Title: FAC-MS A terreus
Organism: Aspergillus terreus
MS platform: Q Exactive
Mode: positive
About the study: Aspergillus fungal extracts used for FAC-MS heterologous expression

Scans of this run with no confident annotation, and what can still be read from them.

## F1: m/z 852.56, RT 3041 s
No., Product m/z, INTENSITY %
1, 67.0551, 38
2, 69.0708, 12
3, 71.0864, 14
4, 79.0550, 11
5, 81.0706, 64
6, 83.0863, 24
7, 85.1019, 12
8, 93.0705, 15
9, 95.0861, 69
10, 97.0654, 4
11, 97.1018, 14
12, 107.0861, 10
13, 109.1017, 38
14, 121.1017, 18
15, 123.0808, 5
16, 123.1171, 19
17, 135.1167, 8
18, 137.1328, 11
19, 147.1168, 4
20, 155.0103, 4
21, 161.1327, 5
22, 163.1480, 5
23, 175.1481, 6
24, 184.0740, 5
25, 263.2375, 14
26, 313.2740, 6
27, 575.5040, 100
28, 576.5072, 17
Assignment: Fragments with one fitting formula: 161.1327 C12H17+, 137.1328 C10H17+, 123.1171 C9H15+, 123.0808 C8H11O+, 121.1017 C9H13+, 109.1017 C8H13+, 107.0861 C8H11+, 97.1018 C7H13+, 95.0861 C7H11+, 93.0705 C7H9+. No formula scored well. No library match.

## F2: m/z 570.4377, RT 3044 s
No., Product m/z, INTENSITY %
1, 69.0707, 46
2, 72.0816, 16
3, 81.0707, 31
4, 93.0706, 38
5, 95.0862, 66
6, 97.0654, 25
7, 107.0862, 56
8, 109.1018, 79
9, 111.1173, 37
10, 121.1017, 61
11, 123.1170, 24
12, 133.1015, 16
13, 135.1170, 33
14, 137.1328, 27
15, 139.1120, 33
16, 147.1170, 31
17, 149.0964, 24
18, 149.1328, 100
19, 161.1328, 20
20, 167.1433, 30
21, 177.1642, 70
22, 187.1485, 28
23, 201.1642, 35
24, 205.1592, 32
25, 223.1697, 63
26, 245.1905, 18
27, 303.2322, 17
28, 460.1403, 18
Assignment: Fragments with one fitting formula: 167.1433 C11H19O+, 161.1328 C12H17+, 149.1328 C11H17+, 149.0964 C10H13O+, 147.1170 C11H15+, 139.1120 C9H15O+, 137.1328 C10H17+, 135.1170 C10H15+, 133.1015 C10H13+, 123.1170 C9H15+, 121.1017 C9H13+, 111.1173 C8H15+, 109.1018 C8H13+, 107.0862 C8H11+, 97.0654 C6H9O+, 95.0862 C7H11+. No formula scored well. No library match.

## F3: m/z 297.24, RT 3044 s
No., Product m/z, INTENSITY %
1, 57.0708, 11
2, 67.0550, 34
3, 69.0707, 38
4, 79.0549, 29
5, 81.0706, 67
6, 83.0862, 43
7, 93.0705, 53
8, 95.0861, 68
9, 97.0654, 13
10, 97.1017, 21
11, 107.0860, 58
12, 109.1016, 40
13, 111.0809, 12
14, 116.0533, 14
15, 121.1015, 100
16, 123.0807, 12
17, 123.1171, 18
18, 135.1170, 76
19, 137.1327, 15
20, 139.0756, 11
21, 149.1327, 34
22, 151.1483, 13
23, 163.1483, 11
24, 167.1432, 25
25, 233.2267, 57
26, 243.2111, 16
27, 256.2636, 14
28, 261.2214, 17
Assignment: Fragments with one fitting formula: 97.1017 C7H13+, 97.0654 C6H9O+, 95.0861 C7H11+, 93.0705 C7H9+. No formula scored well. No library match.

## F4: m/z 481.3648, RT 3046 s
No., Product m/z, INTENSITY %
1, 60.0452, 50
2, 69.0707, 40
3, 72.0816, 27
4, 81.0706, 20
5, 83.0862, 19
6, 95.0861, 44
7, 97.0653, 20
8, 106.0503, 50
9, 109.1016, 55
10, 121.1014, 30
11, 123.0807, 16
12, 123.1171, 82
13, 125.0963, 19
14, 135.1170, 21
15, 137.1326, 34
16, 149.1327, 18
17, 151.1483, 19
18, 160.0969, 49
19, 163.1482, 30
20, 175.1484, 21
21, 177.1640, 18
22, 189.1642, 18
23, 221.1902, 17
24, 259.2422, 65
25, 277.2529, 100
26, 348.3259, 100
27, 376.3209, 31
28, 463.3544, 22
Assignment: Fragments with one fitting formula: 163.1482 C12H19+, 160.0969 C7H14NO3+, 151.1483 C11H19+, 149.1327 C11H17+, 137.1326 C10H17+, 135.1170 C10H15+, 125.0963 C8H13O+, 123.1171 C9H15+, 123.0807 C8H11O+, 121.1014 C9H13+, 109.1016 C8H13+, 106.0503 C3H8NO3+, 97.0653 C6H9O+, 95.0861 C7H11+. No formula scored well. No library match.

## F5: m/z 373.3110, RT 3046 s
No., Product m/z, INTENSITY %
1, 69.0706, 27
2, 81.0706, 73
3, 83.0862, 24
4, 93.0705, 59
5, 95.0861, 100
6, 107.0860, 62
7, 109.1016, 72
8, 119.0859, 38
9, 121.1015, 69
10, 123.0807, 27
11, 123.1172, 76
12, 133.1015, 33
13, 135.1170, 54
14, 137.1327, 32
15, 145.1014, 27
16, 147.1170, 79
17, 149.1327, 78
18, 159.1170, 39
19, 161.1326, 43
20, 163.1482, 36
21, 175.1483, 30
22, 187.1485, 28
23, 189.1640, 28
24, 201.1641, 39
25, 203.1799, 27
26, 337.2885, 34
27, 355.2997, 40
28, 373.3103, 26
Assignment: Fragments with one fitting formula: 163.1482 C12H19+, 161.1326 C12H17+, 159.1170 C12H15+, 149.1327 C11H17+, 147.1170 C11H15+, 145.1014 C11H13+, 137.1327 C10H17+, 135.1170 C10H15+, 133.1015 C10H13+, 123.1172 C9H15+, 123.0807 C8H11O+, 121.1015 C9H13+, 119.0859 C9H11+, 109.1016 C8H13+, 107.0860 C8H11+, 95.0861 C7H11+, 93.0705 C7H9+, 83.0862 C6H11+. No formula scored well. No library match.

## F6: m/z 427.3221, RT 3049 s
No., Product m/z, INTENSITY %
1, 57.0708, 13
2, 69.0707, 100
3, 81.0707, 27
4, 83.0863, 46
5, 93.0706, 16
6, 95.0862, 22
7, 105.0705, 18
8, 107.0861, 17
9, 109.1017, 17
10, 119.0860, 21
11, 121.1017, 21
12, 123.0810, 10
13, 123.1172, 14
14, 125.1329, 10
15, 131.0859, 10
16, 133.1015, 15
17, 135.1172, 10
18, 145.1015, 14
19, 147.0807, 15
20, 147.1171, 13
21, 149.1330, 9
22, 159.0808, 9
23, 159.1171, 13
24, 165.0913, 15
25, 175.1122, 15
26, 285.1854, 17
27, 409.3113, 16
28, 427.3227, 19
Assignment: Fragments with one fitting formula: 165.0913 C10H13O2+, 159.1171 C12H15+, 149.1330 C11H17+, 147.1171 C11H15+, 145.1015 C11H13+, 135.1172 C10H15+, 133.1015 C10H13+, 131.0859 C10H11+, 125.1329 C9H17+, 123.1172 C9H15+, 123.0810 C8H11O+, 121.1017 C9H13+, 119.0860 C9H11+, 109.1017 C8H13+, 107.0861 C8H11+, 105.0705 C8H9+, 95.0862 C7H11+. No formula scored well. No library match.

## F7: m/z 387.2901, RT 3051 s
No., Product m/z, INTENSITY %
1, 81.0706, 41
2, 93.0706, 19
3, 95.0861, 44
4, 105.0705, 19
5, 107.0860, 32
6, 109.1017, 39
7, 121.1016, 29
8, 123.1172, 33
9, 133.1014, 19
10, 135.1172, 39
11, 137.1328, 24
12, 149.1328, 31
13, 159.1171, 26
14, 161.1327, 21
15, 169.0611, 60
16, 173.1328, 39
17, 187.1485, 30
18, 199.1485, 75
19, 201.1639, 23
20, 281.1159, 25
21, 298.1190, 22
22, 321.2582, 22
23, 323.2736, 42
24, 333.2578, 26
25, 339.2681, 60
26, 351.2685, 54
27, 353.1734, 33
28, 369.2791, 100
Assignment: Fragments with one fitting formula: 173.1328 C13H17+, 169.0611 C7H9N2O3+, 161.1327 C12H17+, 159.1171 C12H15+, 149.1328 C11H17+, 137.1328 C10H17+, 135.1172 C10H15+, 133.1014 C10H13+, 123.1172 C9H15+, 121.1016 C9H13+, 109.1017 C8H13+, 107.0860 C8H11+, 105.0705 C8H9+, 95.0861 C7H11+. No formula scored well. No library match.

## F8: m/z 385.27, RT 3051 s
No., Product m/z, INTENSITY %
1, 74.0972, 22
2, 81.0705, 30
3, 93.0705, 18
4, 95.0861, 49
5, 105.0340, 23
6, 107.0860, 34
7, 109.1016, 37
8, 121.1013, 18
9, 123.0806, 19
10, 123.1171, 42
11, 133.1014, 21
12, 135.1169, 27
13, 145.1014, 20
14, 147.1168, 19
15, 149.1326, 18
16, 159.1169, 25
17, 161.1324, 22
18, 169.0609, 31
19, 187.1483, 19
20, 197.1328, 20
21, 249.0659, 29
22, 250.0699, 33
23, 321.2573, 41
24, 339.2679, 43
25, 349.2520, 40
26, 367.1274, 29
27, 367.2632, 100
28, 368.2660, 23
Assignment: Fragments with one fitting formula: 169.0609 C7H9N2O3+, 161.1324 C12H17+, 159.1169 C12H15+, 149.1326 C11H17+, 147.1168 C11H15+, 145.1014 C11H13+, 135.1169 C10H15+, 133.1014 C10H13+, 123.1171 C9H15+, 123.0806 C8H11O+, 121.1013 C9H13+, 109.1016 C8H13+, 107.0860 C8H11+, 95.0861 C7H11+, 93.0705 C7H9+. No formula scored well. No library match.

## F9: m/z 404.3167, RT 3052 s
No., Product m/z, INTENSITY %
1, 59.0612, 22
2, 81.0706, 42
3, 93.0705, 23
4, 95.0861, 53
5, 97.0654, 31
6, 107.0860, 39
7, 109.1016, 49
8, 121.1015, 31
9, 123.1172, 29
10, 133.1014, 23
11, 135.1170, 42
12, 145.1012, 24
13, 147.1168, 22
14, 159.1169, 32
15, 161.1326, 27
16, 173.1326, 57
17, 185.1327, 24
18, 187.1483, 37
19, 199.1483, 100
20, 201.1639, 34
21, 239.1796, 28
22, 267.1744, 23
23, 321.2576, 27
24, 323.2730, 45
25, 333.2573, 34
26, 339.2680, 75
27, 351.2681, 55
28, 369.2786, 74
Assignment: Fragments with one fitting formula: 173.1326 C13H17+, 161.1326 C12H17+, 159.1169 C12H15+, 147.1168 C11H15+, 145.1012 C11H13+, 135.1170 C10H15+, 133.1014 C10H13+, 123.1172 C9H15+, 121.1015 C9H13+, 109.1016 C8H13+, 107.0860 C8H11+, 97.0654 C6H9O+, 95.0861 C7H11+, 93.0705 C7H9+. No formula scored well. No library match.

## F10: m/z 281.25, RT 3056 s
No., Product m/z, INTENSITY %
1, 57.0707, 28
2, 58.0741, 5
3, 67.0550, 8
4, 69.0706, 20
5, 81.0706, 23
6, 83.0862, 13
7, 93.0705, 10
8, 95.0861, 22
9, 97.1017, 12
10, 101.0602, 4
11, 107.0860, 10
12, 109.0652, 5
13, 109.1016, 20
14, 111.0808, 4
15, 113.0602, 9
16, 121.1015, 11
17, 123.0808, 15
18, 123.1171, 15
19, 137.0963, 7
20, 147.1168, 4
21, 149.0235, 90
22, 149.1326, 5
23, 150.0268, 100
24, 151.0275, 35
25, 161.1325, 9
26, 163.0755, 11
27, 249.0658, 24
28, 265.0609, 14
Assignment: Fragments with one fitting formula: 113.0602 C6H9O2+, 97.1017 C7H13+, 95.0861 C7H11+, 93.0705 C7H9+. No formula scored well. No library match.

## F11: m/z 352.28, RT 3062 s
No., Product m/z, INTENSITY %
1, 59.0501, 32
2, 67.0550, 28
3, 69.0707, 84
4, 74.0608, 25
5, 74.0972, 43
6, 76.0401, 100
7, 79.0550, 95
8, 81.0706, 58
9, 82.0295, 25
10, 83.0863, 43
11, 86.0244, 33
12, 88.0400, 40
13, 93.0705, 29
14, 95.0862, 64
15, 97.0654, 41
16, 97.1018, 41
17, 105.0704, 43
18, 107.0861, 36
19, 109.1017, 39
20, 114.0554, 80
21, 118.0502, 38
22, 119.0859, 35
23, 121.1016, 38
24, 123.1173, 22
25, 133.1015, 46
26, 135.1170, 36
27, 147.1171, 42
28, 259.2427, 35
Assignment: Fragments with one fitting formula: 147.1171 C11H15+, 135.1170 C10H15+, 133.1015 C10H13+, 123.1173 C9H15+, 121.1016 C9H13+, 119.0859 C9H11+, 118.0502 C4H8NO3+, 114.0554 C5H8NO2+, 109.1017 C8H13+, 107.0861 C8H11+, 105.0704 C8H9+, 97.1018 C7H13+, 97.0654 C6H9O+, 95.0862 C7H11+, 93.0705 C7H9+. No formula scored well. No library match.

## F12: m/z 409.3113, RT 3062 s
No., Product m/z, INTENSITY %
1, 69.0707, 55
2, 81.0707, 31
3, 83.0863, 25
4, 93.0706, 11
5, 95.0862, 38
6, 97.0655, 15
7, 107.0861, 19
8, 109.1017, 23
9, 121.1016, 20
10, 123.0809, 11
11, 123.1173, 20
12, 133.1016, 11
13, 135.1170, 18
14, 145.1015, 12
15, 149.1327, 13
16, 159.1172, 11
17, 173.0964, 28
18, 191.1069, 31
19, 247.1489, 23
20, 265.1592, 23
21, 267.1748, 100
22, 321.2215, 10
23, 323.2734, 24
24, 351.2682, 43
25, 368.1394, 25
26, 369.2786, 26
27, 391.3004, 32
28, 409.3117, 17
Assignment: Fragments with one fitting formula: 159.1172 C12H15+, 149.1327 C11H17+, 145.1015 C11H13+, 135.1170 C10H15+, 133.1016 C10H13+, 123.1173 C9H15+, 123.0809 C8H11O+, 121.1016 C9H13+, 109.1017 C8H13+, 107.0861 C8H11+, 95.0862 C7H11+. No formula scored well. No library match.

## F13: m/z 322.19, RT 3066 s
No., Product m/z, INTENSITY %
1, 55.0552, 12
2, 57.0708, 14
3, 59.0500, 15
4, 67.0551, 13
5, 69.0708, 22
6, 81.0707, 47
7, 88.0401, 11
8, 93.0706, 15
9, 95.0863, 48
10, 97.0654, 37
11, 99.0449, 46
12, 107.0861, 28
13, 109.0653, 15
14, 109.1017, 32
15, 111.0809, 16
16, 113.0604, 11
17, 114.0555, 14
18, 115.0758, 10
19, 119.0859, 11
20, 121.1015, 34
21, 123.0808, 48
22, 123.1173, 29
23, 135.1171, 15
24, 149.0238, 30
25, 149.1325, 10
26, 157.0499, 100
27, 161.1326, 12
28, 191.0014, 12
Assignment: Fragments with one fitting formula: 161.1326 C12H17+, 149.1325 C11H17+, 135.1171 C10H15+, 123.1173 C9H15+, 123.0808 C8H11O+, 121.1015 C9H13+, 119.0859 C9H11+, 115.0758 C6H11O2+, 114.0555 C5H8NO2+, 111.0809 C7H11O+, 109.1017 C8H13+, 109.0653 C7H9O+, 107.0861 C8H11+, 97.0654 C6H9O+. No formula scored well. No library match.

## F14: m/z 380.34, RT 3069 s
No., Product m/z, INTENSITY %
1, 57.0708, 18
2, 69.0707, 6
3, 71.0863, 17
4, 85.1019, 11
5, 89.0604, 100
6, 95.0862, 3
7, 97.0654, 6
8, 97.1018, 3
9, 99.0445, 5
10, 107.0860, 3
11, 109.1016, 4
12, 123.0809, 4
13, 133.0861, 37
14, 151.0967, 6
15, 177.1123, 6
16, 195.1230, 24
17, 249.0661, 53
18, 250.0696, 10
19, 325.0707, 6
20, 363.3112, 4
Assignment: Fragments with one fitting formula: 151.0967 C6H15O4+, 133.0861 C6H13O3+, 97.0654 C6H9O+, 89.0604 C4H9O2+. No formula scored well. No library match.

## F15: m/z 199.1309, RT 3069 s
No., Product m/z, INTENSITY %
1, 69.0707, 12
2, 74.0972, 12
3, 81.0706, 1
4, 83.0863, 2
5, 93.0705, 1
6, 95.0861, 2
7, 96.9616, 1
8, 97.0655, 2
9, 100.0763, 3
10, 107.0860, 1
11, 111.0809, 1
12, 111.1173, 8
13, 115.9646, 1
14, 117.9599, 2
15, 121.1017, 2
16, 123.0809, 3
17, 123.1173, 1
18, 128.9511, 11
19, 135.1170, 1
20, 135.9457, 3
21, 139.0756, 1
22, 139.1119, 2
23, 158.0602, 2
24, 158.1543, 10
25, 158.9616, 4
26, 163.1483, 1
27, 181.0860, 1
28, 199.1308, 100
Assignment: Fragments with one fitting formula: 139.0756 C8H11O2+, 123.0809 C8H11O+. No formula scored well. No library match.

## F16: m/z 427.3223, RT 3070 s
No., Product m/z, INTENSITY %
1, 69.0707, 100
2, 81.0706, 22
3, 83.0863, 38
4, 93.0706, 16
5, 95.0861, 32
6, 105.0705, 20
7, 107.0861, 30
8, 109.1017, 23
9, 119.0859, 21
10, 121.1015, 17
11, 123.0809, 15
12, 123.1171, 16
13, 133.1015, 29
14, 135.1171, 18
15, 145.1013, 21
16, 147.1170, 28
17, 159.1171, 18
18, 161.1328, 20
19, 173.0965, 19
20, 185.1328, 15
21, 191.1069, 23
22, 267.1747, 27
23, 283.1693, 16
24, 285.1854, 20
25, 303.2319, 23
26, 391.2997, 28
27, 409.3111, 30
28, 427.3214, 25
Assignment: Fragments with one fitting formula: 161.1328 C12H17+, 159.1171 C12H15+, 147.1170 C11H15+, 145.1013 C11H13+, 135.1171 C10H15+, 133.1015 C10H13+, 123.1171 C9H15+, 123.0809 C8H11O+, 121.1015 C9H13+, 119.0859 C9H11+, 109.1017 C8H13+, 107.0861 C8H11+, 105.0705 C8H9+, 95.0861 C7H11+, 93.0706 C7H9+. No formula scored well. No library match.

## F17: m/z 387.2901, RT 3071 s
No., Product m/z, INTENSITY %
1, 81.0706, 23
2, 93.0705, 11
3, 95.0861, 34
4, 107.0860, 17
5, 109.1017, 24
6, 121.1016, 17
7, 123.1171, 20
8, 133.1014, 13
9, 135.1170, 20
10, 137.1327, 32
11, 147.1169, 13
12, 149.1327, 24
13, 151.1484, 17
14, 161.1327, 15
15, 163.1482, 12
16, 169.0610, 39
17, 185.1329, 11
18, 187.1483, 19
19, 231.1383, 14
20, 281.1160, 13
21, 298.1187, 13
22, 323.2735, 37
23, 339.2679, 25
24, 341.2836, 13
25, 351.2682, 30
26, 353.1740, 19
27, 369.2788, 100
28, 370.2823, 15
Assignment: Fragments with one fitting formula: 169.0610 C7H9N2O3+, 163.1482 C12H19+, 161.1327 C12H17+, 151.1484 C11H19+, 149.1327 C11H17+, 147.1169 C11H15+, 137.1327 C10H17+, 135.1170 C10H15+, 133.1014 C10H13+, 123.1171 C9H15+, 121.1016 C9H13+, 109.1017 C8H13+, 107.0860 C8H11+, 95.0861 C7H11+, 93.0705 C7H9+. No formula scored well. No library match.

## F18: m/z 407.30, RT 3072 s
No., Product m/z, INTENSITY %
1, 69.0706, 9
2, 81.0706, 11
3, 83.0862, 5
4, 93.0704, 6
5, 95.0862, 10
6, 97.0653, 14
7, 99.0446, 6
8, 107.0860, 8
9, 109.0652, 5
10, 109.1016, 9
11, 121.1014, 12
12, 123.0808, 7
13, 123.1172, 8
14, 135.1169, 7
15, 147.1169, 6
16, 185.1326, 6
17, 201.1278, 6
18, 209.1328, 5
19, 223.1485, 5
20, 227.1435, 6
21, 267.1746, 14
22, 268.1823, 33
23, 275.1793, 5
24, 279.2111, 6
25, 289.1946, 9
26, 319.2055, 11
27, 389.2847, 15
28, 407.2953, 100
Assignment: Fragments with one fitting formula: 147.1169 C11H15+, 135.1169 C10H15+, 123.1172 C9H15+, 123.0808 C8H11O+, 121.1014 C9H13+, 109.1016 C8H13+, 109.0652 C7H9O+, 107.0860 C8H11+, 99.0446 C5H7O2+, 97.0653 C6H9O+, 95.0862 C7H11+, 93.0704 C7H9+. No formula scored well. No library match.

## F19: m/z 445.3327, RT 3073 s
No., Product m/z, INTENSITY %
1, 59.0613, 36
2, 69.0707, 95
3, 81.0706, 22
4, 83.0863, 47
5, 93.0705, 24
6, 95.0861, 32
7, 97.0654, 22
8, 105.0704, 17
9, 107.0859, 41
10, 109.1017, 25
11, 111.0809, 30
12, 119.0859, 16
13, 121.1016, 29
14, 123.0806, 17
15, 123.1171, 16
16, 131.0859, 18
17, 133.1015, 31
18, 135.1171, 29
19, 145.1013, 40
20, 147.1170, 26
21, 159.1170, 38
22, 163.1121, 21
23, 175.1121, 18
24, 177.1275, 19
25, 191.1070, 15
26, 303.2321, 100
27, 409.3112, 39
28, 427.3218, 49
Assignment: Fragments with one fitting formula: 163.1121 C11H15O+, 159.1170 C12H15+, 147.1170 C11H15+, 145.1013 C11H13+, 135.1171 C10H15+, 133.1015 C10H13+, 131.0859 C10H11+, 123.1171 C9H15+, 123.0806 C8H11O+, 121.1016 C9H13+, 119.0859 C9H11+, 111.0809 C7H11O+, 109.1017 C8H13+, 107.0859 C8H11+, 105.0704 C8H9+, 97.0654 C6H9O+, 95.0861 C7H11+, 93.0705 C7H9+. No formula scored well. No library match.
